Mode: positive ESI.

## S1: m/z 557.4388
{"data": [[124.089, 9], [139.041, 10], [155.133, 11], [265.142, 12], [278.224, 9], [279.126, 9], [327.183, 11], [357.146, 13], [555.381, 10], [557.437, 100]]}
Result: Tentative composition C30H62NaO7+. Another ion of the same compound would help confirm this. RT = 613 s

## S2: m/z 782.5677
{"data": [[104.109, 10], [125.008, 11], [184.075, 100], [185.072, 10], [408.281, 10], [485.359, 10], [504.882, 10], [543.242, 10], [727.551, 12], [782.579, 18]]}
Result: Likely formula C44H80NO8P ([M+H]+, ion C44H81NO8P+). Likely class: Glycerophospholipids. Confidence 0.80. RT = 528 s.
Peaks:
- 782.579 C44H81NO8P+ (precursor)
- 727.551 C41H78NO7P+•
- 485.359 C24H54O7P+
- 184.075 C12H10NO+

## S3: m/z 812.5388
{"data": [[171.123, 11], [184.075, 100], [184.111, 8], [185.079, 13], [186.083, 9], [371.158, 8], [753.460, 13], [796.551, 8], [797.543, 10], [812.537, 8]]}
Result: Tentative composition C44H79NO10P+. A better scan would help confirm this. Confidence 0.88. RT = 553 s.
Peaks:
- 812.537 C44H79NO10P+ (precursor)
- 184.111 C6H19NO3P+
- 184.075 C12H10NO+

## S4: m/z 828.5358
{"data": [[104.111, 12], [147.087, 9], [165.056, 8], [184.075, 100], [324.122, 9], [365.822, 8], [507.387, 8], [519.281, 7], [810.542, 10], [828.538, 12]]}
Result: Tentatively the lipid PC 36:5;O3 (C44H78NO11P, [M+H]+). Confidence 0.58. RT = 528 s.
Peaks:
- 828.538 C44H79NO11P+ (precursor)
- 507.387 C27H55O8+
- 184.075 C12H10NO+

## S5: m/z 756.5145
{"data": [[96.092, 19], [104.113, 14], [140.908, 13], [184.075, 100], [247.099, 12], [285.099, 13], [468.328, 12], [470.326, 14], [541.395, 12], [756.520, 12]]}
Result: Tentatively the lipid PS 35:2 (C41H76NO10P, [M+H-H2O]+). Confidence 0.58. RT = 570 s.
Peaks:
- 756.520 C41H75NO9P+ (precursor)
- 470.326 C22H49NO7P+
- 285.099 C16H15NO4+•
- 247.099 C17H13NO+•
- 184.075 C12H10NO+

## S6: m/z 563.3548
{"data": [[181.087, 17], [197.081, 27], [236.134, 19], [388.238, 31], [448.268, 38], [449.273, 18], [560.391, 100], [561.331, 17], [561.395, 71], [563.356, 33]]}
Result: Tentative composition C30H52NaO8+. A better scan would help confirm this. Some main peaks are unassigned, so the spectrum may be mixed. RT = 585 s

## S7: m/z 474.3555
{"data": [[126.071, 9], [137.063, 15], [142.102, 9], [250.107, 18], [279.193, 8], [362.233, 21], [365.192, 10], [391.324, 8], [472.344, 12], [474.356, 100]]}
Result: Tentative composition C29H48NO4+. A better scan would help confirm this. RT = 593 s

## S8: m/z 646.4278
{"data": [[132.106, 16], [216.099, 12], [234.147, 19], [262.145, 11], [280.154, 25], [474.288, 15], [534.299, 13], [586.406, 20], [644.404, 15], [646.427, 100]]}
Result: Precursor loses C2H4O2 to 586.406. RT = 583 s

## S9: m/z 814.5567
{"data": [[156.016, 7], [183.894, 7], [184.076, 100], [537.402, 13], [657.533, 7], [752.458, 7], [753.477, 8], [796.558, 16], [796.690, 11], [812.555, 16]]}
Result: Likely the lipid PC 36:4;O2 (C44H80NO10P, [M+H]+). Confidence 0.75. RT = 559 s.
Peaks:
- 184.076 C12H10NO+

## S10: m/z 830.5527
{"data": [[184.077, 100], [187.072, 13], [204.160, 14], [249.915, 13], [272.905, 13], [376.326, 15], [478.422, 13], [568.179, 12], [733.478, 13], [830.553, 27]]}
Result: The ion is C44H81NO11P+. RT = 540 s

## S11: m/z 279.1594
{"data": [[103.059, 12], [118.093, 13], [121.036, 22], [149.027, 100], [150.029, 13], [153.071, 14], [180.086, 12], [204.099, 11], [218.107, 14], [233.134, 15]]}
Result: Tentative composition C16H23O4+. Some main peaks are unassigned, so the spectrum may be mixed. RT = 595 s

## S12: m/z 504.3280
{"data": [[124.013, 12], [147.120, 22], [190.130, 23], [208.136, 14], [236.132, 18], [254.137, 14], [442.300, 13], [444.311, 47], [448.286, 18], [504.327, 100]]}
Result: The ion is C27H47NNaO6+. A better scan would help confirm this. RT = 534 s

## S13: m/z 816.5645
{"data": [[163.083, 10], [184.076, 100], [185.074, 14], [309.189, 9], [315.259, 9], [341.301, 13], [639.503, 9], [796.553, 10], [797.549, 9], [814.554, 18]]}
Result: Tentatively the lipid PC 36:4;O2 (C44H80NO10P, [M+H]+). What was isolated is the M+2 isotope of that ion. Confidence 0.61. RT = 556 s

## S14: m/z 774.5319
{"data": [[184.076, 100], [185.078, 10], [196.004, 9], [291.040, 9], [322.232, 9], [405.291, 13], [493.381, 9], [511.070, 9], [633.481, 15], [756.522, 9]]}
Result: Tentatively the lipid PS 35:2 (C41H76NO10P, [M+H]+). A better scan would help confirm this. Confidence 0.58. RT = 534 s.
Peaks:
- 493.381 C30H54O3P+
- 291.040 C14H12O5P+
- 184.076 C12H10NO+

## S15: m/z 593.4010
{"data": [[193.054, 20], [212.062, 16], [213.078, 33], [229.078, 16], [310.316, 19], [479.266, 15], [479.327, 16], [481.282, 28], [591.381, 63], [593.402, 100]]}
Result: Tentative composition C32H58NaO8+. A better scan would help confirm this. RT = 615 s

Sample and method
Source: Mus musculus
Mass spectrometer: maXis
Study design: Metabolomes of organs from germ-free and specific pathogen free female mice were profiled to see how the microbiota shapes the chemistry of many body sites. Tissues were extracted with ethanol-water or methanol-water, with blanks and pooled mixes included.
Health: healthy
Extract: methanol-water (1:1)
Sex: female
Genotype: specific pathogen free
Method: extraction methanol-water (1:1); C18 positive ESI
Study: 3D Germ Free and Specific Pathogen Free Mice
